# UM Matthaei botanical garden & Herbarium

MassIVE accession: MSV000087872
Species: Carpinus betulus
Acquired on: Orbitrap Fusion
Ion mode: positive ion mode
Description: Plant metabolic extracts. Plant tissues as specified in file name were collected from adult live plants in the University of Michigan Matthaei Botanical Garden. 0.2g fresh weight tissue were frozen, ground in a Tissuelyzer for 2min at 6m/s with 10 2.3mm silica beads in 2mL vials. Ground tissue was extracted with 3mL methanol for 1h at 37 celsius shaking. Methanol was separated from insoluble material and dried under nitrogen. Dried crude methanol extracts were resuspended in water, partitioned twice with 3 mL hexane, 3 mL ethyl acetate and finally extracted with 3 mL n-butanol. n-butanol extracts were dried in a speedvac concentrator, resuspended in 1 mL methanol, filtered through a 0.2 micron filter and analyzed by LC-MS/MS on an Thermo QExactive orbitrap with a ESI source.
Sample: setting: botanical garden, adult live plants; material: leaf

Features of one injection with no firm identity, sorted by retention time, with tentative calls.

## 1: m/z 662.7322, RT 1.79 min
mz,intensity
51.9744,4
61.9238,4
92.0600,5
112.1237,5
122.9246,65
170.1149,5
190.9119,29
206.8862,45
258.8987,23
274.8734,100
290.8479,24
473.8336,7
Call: Likely inorganic or metal-containing ion.

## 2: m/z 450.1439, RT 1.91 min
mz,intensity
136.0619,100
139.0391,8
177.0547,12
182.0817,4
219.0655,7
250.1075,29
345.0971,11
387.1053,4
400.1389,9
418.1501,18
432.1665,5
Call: Small ions: 139.0391 C7H7O3+, 136.0619 C5H6N5+. Ranked ion formulas (unconfirmed): C19H24N5O6S+ (85% of fragment height). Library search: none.

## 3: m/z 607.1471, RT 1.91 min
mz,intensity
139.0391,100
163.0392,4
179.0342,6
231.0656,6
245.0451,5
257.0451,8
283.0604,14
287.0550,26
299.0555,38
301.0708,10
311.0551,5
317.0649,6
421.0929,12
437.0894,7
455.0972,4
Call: Small ions: 139.0391 C7H7O3+. Ranked ion formulas (unconfirmed): C19H31N2O20+ (100% of fragment height); C31H27O13+ (97% of fragment height); C28H31O13S+ (100% of fragment height). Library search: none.

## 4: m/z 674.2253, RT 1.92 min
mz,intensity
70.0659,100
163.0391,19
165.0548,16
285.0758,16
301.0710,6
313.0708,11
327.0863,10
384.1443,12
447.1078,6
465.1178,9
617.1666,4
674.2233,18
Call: Small ions: 70.0659 C4H8N+. Ranked ion formulas (unconfirmed): C36H36NO12+ (100% of fragment height). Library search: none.

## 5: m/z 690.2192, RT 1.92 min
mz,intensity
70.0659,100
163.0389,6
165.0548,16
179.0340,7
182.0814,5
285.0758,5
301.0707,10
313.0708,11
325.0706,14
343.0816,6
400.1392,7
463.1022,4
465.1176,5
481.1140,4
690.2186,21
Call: Small ions: 70.0659 C4H8N+. Ranked ion formulas (unconfirmed): C36H36NO13+ (100% of fragment height). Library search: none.

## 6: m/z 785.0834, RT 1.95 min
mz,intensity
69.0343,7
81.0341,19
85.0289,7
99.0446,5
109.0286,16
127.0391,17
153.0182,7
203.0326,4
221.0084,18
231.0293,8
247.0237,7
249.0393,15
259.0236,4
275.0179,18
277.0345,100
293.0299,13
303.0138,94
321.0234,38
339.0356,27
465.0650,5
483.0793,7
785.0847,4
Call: Likely formula C34H24O22 ([M+H]+, ion C34H25O22+). Likely class: Tannins.
Peak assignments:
  785.0847 C34H25O22+ (precursor)
  465.0650 C20H17O13+
  339.0356 C14H11O10+
  321.0234 C14H9O9+
  293.0299 C13H9O8+
  277.0345 C13H9O7+
  275.0179 C13H7O7+
  259.0236 C13H7O6+
  249.0393 C12H9O6+
  247.0237 C12H7O6+
  231.0293 C12H7O5+
  153.0182 C7H5O4+
  109.0286 C6H5O2+
  99.0446 C5H7O2+
  85.0289 C4H5O2+
  81.0341 C5H5O+
  69.0343 C4H5O+
Possible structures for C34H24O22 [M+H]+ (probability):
  Pedunculagin, O=C1OCC2OC(O)C3OC(=O)c4cc(O)c(O)c(O)c4-c4c(cc(O)c(O)c4O)C(=O)OC3C2OC(=O)c2cc(O)c(O)c(O)c2-c2c1cc(O)c(O)c2O, p=0.30
  not listed, p=0.70

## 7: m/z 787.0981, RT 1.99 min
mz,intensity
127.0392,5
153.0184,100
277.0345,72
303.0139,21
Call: Likely formula C34H26O22 ([M+H]+, ion C34H27O22+). Likely class: Tannins.
Peak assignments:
  277.0345 C13H9O7+
  153.0184 C7H5O4+
Possible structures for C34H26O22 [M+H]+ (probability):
  Tellimagrandin I, O=C(OC1C(O)OC2COC(=O)c3cc(O)c(O)c(O)c3-c3c(cc(O)c(O)c3O)C(=O)OC2C1OC(=O)c1cc(O)c(O)c(O)c1)c1cc(O)c(O)c(O)c1, p=0.11
  O=C(OCC1OC(OC(=O)c2cc(O)c(O)c(O)c2)C(O)C2OC(=O)c3cc(O)c(O)c(O)c3-c3c(cc(O)c(O)c3O)C(=O)OC12)c1cc(O)c(O)c(O)c1, p=0.04
  not listed, p=0.85

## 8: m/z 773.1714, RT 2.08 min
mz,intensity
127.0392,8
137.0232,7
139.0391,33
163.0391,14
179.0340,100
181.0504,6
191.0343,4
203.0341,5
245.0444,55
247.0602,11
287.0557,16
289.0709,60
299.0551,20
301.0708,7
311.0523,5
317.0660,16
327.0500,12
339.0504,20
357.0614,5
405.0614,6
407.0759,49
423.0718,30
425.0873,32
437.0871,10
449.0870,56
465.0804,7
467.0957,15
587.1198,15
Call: Likely formula C39H32O17 ([M+H]+, ion C39H33O17+). Likely class: Flavonoids.
Peak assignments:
  587.1198 C31H23O12+ (C8H10O5 lost)
  467.0957 C24H19O10+
  465.0804 C24H17O10+
  449.0870 C24H17O9+
  437.0871 C23H17O9+
  425.0873 C22H17O9+
  423.0718 C22H15O9+
  407.0759 C22H15O8+
  405.0614 C22H13O8+
  357.0614 C18H13O8+
  339.0504 C18H11O7+
  327.0500 C17H11O7+
  317.0660 C16H13O7+
  301.0708 C16H13O6+
  299.0551 C16H11O6+
  289.0709 C15H13O6+
  287.0557 C15H11O6+
  247.0602 C13H11O5+
  245.0444 C13H9O5+
  203.0341 C11H7O4+
  191.0343 C10H7O4+
  181.0504 C9H9O4+
  179.0340 C9H7O4+
  163.0391 C9H7O3+
  139.0391 C7H7O3+
  137.0232 C7H5O3+

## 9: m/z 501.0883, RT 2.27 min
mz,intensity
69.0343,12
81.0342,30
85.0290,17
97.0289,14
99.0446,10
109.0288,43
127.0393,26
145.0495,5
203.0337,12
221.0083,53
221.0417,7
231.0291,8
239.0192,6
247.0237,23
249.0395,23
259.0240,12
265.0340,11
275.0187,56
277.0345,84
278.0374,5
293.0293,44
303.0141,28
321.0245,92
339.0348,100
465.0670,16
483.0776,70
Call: Likely formula C20H20O15 ([M+H]+, ion C20H21O15+).
Peak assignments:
  483.0776 C20H19O14+ (H2O lost)
  465.0670 C20H17O13+ (2 H2O lost)
  339.0348 C14H11O10+ (C6H10O5 lost)
  321.0245 C14H9O9+ (C6H12O6 lost)
  293.0293 C13H9O8+
  277.0345 C13H9O7+
  275.0187 C13H7O7+
  265.0340 C12H9O7+
  259.0240 C13H7O6+
  249.0395 C12H9O6+
  247.0237 C12H7O6+
  239.0192 C10H7O7+
  231.0291 C12H7O5+
  203.0337 C11H7O4+
  145.0495 C6H9O4+
  109.0288 C6H5O2+
  99.0446 C5H7O2+
  97.0289 C5H5O2+
  85.0290 C4H5O2+
  81.0342 C5H5O+
  69.0343 C4H5O+

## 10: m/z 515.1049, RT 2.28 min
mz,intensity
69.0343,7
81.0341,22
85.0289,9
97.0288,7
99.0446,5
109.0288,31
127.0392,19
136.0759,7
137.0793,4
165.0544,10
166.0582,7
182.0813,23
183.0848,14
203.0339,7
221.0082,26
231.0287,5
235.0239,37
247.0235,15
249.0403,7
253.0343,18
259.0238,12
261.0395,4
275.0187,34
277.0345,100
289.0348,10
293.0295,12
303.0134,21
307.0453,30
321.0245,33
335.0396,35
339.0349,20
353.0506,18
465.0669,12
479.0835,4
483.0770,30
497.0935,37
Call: Likely formula C21H22O15 ([M+H]+, ion C21H23O15+).
Peak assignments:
  497.0935 C21H21O14+ (H2O lost)
  483.0770 C20H19O14+ (CH4O lost)
  479.0835 C21H19O13+ (2 H2O lost)
  465.0669 C20H17O13+ (CH6O2 lost)
  353.0506 C15H13O10+ (C6H10O5 lost)
  339.0349 C14H11O10+ (C7H12O5 lost)
  335.0396 C15H11O9+ (C6H12O6 lost)
  321.0245 C14H9O9+ (C7H14O6 lost)
  307.0453 C14H11O8+
  293.0295 C13H9O8+
  289.0348 C14H9O7+
  277.0345 C13H9O7+
  275.0187 C13H7O7+
  261.0395 C13H9O6+
  259.0238 C13H7O6+
  253.0343 C11H9O7+
  249.0403 C12H9O6+
  247.0235 C12H7O6+
  235.0239 C11H7O6+
  231.0287 C12H7O5+
  203.0339 C11H7O4+
  165.0544 C9H9O3+
  109.0288 C6H5O2+
  99.0446 C5H7O2+
  97.0288 C5H5O2+
  85.0289 C4H5O2+
  81.0341 C5H5O+
  69.0343 C4H5O+

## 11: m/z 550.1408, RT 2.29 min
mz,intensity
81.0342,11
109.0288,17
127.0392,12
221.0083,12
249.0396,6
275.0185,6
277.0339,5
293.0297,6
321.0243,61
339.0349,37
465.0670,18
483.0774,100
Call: Small ions: 109.0288 C6H5O2+, 81.0342 C5H5O+. No confident formula. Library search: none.

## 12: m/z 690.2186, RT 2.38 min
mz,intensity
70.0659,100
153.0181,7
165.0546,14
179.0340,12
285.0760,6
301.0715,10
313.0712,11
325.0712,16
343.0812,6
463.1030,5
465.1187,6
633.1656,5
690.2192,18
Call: Small ions: 70.0659 C4H8N+. Ranked ion formulas (unconfirmed): C36H36NO13+ (100% of fragment height). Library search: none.

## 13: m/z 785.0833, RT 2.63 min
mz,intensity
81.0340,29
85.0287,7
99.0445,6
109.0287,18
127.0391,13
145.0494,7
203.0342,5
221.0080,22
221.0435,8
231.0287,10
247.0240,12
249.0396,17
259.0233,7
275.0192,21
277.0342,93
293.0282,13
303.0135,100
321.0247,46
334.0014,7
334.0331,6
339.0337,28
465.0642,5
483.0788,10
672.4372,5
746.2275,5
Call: Likely formula C34H24O22 ([M+H]+, ion C34H25O22+). Likely class: Tannins.
Peak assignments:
  339.0337 C14H11O10+
  321.0247 C14H9O9+
  293.0282 C13H9O8+
  277.0342 C13H9O7+
  275.0192 C13H7O7+
  259.0233 C13H7O6+
  249.0396 C12H9O6+
  247.0240 C12H7O6+
  231.0287 C12H7O5+
  221.0435 C11H9O5+
  203.0342 C11H7O4+
  145.0494 C6H9O4+
  109.0287 C6H5O2+
  99.0445 C5H7O2+
  85.0287 C4H5O2+
  81.0340 C5H5O+
Possible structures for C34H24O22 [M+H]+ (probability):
  Pedunculagin, O=C1OCC2OC(O)C3OC(=O)c4cc(O)c(O)c(O)c4-c4c(cc(O)c(O)c4O)C(=O)OC3C2OC(=O)c2cc(O)c(O)c(O)c2-c2c1cc(O)c(O)c2O, p=0.30
  not listed, p=0.70

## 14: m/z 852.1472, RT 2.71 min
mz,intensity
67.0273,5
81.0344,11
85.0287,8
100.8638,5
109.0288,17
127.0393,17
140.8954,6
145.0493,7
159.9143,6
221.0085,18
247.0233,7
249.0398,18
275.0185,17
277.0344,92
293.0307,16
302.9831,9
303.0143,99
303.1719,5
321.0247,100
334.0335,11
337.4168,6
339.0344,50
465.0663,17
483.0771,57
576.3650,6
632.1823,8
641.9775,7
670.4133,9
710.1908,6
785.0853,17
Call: Ion formula probably C35H34NO24+.
Peak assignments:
  785.0853 C34H25O22+ (CH9NO2 lost)
  483.0771 C20H19O14+
  465.0663 C20H17O13+
  339.0344 C14H11O10+
  321.0247 C14H9O9+
  302.9831 C6H7O14+
  293.0307 C13H9O8+
  277.0344 C13H9O7+
  275.0185 C13H7O7+
  249.0398 C12H9O6+
  247.0233 C12H7O6+
  145.0493 C6H9O4+
  109.0288 C6H5O2+
  85.0287 C4H5O2+
  81.0344 C5H5O+

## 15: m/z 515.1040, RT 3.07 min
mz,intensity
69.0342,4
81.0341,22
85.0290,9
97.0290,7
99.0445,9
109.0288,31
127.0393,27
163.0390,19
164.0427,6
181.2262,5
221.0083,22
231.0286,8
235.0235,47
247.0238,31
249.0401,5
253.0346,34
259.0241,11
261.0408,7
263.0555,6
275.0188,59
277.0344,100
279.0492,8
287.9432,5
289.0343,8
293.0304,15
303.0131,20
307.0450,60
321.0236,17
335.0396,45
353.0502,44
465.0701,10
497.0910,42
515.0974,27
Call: Likely formula C21H22O15 ([M+H]+, ion C21H23O15+).
Peak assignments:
  497.0910 C21H21O14+ (H2O lost)
  353.0502 C15H13O10+ (C6H10O5 lost)
  335.0396 C15H11O9+ (C6H12O6 lost)
  321.0236 C14H9O9+ (C7H14O6 lost)
  307.0450 C14H11O8+
  293.0304 C13H9O8+
  289.0343 C14H9O7+
  279.0492 C13H11O7+
  277.0344 C13H9O7+
  275.0188 C13H7O7+
  263.0555 C13H11O6+
  261.0408 C13H9O6+
  259.0241 C13H7O6+
  253.0346 C11H9O7+
  249.0401 C12H9O6+
  247.0238 C12H7O6+
  235.0235 C11H7O6+
  231.0286 C12H7O5+
  163.0390 C9H7O3+
  109.0288 C6H5O2+
  99.0445 C5H7O2+
  97.0290 C5H5O2+
  85.0290 C4H5O2+
  81.0341 C5H5O+
  69.0342 C4H5O+

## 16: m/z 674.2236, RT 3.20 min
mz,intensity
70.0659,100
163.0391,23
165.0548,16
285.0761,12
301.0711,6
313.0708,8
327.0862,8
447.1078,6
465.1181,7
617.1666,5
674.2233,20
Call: Small ions: 70.0659 C4H8N+. Ranked ion formulas (unconfirmed): C36H36NO12+ (98% of fragment height). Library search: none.
